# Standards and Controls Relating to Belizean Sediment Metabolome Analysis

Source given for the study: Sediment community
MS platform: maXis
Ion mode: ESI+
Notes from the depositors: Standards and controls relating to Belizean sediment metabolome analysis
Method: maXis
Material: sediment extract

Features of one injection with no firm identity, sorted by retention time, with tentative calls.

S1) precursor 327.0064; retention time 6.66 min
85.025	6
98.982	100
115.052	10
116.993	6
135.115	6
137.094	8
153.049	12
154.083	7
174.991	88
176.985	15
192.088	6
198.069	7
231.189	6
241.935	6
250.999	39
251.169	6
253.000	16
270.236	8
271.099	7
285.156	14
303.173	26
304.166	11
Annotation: Tentative composition C9H19Cl3O4P+. Much of the strong signal is not assigned to this ion.

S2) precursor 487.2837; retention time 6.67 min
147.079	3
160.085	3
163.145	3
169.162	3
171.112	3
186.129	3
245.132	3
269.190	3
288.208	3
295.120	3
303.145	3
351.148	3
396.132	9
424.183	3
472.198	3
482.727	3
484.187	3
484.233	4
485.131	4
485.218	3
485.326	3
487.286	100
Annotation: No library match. No confident formula. Low-mass fragments fit 160.085 C9H10N3+.

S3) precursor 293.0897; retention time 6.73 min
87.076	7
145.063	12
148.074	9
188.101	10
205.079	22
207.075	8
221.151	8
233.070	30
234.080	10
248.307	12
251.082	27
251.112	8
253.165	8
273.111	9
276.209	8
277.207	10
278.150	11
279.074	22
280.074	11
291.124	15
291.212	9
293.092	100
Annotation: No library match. No confident formula.

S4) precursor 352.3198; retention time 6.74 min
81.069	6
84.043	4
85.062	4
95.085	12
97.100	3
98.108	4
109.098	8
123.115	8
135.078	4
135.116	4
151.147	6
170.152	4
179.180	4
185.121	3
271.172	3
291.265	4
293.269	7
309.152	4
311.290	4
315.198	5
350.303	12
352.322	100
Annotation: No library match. No confident formula. Low-mass fragments fit 151.147 C11H19+, 135.116 C10H15+, 95.085 C7H11+, 81.069 C6H9+.

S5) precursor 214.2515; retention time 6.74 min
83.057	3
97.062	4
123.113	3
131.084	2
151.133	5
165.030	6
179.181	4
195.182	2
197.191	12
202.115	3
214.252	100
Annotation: Tentative composition C14H32N+. A better scan would help confirm this.

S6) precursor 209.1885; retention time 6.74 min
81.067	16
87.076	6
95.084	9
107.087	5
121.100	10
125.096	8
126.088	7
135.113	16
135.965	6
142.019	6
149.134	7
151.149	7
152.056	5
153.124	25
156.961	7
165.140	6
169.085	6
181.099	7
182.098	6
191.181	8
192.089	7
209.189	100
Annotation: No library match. No confident formula. Precursor loses C4H8 to 153.124. Low-mass fragments fit 125.096 C8H13O+, 121.100 C9H13+, 95.084 C7H11+.

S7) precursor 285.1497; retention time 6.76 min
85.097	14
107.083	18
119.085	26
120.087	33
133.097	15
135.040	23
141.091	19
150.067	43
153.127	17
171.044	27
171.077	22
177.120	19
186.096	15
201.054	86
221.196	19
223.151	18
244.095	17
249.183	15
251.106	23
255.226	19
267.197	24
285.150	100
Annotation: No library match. No confident formula. Low-mass fragments fit 141.091 C8H13O2+, 119.085 C9H11+.

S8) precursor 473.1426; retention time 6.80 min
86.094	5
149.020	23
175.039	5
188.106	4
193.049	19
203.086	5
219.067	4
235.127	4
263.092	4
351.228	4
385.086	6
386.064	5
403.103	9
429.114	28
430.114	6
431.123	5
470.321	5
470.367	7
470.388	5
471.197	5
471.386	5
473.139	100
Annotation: Tentative composition C24H25O10+. A better scan would help confirm this.

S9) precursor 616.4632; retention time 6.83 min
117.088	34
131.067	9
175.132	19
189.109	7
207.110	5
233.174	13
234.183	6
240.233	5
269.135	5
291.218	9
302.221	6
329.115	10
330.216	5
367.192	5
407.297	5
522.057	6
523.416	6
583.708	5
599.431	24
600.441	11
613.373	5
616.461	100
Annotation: Tentative composition C30H66NO11+. This ion alone may not settle the call.

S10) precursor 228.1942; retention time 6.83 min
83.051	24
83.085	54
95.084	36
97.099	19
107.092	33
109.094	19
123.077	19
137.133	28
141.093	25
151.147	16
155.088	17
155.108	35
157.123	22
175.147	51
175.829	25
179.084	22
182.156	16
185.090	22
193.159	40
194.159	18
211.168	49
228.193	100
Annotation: Tentative composition C13H26NO2+. This spectrum alone may not be enough to confirm it.

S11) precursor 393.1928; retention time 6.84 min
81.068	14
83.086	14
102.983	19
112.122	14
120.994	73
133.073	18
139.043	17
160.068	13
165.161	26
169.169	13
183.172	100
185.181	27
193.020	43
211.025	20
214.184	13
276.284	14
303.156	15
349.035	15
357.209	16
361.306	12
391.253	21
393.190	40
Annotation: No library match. No confident formula. Low-mass fragments fit 169.169 C10H21N2+.

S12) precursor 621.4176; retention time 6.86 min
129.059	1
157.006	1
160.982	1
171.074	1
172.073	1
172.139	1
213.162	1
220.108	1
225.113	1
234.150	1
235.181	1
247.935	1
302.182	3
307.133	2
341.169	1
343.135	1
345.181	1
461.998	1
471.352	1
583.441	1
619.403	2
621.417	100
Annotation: Composition C30H62NaO11+; not identified further. This ion alone may not settle the call.

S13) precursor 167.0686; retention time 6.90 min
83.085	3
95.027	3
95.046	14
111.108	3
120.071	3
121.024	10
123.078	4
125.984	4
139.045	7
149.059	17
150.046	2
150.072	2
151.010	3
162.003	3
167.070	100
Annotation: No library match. No confident formula. Precursor loses CO2 to 123.078. Low-mass fragments fit 83.085 C6H11+.

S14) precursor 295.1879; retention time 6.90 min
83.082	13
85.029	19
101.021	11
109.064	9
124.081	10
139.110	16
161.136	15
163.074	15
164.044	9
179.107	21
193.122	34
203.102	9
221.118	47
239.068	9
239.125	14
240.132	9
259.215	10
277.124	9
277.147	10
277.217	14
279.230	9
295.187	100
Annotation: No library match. No confident formula. Precursor loses C4H8 to 239.125. Low-mass fragments fit 109.064 C7H9O+.

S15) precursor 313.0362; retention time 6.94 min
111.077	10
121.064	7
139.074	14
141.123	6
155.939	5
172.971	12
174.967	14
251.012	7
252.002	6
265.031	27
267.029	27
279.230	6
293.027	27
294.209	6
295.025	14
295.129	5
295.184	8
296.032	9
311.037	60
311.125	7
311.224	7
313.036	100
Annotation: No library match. No confident formula. Precursor loses H2O to 295.025, CH2O2 to 267.029, CH4S to 265.031.
